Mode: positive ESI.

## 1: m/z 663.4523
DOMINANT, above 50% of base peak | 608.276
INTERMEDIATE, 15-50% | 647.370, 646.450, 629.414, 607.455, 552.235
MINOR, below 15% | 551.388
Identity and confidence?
Composition C42H64O4P+; not identified further. This scan alone may not settle the call. Some main peaks are unassigned, so the spectrum may be mixed. Eluted at 1434 s.

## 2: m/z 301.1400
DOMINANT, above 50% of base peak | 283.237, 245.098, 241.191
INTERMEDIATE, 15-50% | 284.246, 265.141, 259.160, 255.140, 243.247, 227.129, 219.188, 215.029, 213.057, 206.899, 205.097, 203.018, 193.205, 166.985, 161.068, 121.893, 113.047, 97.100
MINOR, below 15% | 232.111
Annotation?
Tentative composition C16H22NaO4+. This scan alone may not settle the call. Eluted at 1439 s.

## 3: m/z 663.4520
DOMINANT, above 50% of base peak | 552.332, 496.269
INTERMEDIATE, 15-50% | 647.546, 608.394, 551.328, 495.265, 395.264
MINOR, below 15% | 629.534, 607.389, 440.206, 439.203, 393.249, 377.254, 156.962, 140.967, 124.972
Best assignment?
Tentatively Tris(2,4-di-tert-butylphenyl)phosphate, CC(C)(C)c1ccc(OP(=O)(Oc2ccc(C(C)(C)C)cc2C(C)(C)C)Oc2ccc(C(C)(C)C)cc2C(C)(C)C)c(C(C)(C)C)c1 (C42H63O4P, [M+H]+). Eluted at 1445 s.

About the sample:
Acquired on: LTQ Velos ETD
Run type: blank
Method: LC-MS/MS lipidomics, positive mode
Title: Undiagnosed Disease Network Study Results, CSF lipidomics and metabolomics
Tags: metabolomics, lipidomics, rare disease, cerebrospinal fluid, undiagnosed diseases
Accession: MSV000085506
